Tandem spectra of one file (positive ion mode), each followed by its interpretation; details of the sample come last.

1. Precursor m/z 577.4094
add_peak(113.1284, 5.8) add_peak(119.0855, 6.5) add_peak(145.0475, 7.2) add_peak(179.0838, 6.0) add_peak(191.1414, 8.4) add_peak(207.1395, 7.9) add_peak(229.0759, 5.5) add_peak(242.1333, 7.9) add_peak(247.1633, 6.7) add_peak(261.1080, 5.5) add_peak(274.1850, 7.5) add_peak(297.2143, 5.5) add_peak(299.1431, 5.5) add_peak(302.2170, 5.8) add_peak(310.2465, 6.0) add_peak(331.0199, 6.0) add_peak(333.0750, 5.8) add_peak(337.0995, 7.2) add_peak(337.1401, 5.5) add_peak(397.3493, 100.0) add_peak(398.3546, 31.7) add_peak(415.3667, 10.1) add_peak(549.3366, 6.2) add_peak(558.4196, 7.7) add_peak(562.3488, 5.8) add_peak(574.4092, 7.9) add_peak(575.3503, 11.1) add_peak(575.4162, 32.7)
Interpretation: Ion formula probably C34H57O7+. RT = 5.1 min

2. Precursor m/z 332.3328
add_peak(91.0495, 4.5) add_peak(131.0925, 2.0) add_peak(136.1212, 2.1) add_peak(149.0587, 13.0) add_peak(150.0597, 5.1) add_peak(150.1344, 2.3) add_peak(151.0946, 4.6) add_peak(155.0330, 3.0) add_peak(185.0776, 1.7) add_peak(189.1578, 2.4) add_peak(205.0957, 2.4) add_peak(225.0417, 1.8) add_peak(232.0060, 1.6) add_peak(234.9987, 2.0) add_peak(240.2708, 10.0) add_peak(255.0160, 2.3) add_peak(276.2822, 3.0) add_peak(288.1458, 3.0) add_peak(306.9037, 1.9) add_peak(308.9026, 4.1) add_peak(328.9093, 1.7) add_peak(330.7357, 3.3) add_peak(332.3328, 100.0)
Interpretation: Ion formula probably C23H42N+. RT = 5.1 min

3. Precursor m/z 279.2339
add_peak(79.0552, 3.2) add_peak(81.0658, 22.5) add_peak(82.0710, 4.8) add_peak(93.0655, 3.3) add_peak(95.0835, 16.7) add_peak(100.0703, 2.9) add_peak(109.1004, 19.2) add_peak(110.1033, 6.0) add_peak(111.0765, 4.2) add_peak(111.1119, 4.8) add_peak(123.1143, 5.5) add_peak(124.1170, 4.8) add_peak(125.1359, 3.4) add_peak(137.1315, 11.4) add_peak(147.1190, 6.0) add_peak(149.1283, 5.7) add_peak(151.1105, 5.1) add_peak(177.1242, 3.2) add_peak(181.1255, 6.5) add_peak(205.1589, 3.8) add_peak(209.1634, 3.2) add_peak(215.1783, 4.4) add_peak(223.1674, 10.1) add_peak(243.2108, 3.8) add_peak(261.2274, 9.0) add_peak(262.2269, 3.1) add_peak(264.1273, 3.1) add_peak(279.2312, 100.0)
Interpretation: Ion formula probably C18H31O2+. RT = 5.0 min

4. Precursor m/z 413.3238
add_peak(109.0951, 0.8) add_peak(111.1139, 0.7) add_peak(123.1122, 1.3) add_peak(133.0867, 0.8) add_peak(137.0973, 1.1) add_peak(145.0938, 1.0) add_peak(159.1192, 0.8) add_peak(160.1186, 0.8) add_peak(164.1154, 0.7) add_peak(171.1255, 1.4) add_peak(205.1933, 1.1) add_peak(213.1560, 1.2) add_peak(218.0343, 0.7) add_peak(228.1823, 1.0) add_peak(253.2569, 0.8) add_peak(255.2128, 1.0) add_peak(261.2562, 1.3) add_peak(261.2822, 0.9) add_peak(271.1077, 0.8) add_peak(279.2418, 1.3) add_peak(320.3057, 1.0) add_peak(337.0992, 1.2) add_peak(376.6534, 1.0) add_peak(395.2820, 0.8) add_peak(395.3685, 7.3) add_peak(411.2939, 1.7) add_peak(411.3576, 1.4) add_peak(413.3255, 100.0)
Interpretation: Ion formula probably C22H46NaO5+. This ion alone may not settle the call. RT = 5.0 min

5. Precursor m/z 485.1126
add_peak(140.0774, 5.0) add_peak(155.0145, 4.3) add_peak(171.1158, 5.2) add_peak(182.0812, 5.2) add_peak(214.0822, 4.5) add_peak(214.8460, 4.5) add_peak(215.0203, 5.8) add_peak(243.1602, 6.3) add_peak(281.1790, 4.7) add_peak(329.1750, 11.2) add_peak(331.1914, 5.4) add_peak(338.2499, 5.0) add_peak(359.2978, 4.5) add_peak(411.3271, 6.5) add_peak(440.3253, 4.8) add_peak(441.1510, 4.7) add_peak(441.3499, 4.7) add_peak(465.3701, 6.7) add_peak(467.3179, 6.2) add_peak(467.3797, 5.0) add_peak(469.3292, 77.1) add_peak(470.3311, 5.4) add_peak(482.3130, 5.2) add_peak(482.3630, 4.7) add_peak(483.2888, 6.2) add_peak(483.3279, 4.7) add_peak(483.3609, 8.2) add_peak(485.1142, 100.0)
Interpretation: Composition C23H21F3N2NaO3S+; not identified further. This ion alone may not settle the call. RT = 5.1 min

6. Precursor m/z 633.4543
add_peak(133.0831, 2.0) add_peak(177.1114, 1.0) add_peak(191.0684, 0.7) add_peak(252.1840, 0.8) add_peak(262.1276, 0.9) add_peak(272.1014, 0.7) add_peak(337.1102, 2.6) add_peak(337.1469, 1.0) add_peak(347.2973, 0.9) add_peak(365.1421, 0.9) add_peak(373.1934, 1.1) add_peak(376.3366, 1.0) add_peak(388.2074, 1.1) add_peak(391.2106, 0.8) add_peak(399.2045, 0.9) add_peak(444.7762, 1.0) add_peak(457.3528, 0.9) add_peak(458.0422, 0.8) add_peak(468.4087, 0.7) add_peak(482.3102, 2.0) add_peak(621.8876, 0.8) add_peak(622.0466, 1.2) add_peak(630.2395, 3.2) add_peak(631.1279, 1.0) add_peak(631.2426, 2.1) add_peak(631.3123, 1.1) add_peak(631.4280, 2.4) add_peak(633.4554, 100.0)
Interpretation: Ion formula probably C32H66NaO10+. This ion alone may not settle the call. RT = 5.0 min

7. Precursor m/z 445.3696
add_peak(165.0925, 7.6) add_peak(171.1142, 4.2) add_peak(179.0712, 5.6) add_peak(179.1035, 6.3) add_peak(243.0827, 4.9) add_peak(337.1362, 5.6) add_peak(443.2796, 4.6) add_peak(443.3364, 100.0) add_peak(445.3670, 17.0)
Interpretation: Composition C29H49O3+; not identified further. This scan alone may not settle the call. Some main peaks are unassigned, so the spectrum may be mixed. RT = 5.1 min

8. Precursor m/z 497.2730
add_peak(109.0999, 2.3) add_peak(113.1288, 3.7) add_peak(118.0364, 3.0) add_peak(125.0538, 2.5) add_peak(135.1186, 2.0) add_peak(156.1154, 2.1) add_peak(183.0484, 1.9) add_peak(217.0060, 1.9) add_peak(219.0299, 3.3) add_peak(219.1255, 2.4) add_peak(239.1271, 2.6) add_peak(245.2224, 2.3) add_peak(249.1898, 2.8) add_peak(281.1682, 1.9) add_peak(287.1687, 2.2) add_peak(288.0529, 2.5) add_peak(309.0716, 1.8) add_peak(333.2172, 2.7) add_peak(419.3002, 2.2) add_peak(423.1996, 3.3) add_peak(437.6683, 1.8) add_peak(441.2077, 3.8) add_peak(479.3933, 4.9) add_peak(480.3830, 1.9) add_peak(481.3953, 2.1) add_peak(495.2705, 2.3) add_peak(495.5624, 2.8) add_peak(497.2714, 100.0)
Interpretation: Composition C24H42NaO9+; not identified further. This ion alone may not settle the call. RT = 5.1 min

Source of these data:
Organism: Homo sapiens
Instrument: maXis
Clinical group: healthy
Material: feces
Data set: DrugMetabolism
Tags: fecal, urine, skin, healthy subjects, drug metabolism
